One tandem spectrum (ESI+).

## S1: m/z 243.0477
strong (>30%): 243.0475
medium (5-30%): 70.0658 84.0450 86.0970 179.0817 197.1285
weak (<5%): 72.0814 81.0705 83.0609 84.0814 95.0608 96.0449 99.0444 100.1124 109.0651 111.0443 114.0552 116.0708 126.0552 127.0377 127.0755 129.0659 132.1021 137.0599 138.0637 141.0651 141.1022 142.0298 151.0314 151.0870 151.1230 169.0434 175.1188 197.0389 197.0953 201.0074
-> Small ions: 111.0443 C6H7O2+, 99.0444 C5H7O2+, 96.0449 C5H6NO+, 95.0608 C5H7N2+, 84.0450 C4H6NO+. Elutes at 437 s.

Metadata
Species named by the depositors: Streptomyces
Acquired on: Q Exactive
Sample metadata: genotype: wild type; extract: methanol
Data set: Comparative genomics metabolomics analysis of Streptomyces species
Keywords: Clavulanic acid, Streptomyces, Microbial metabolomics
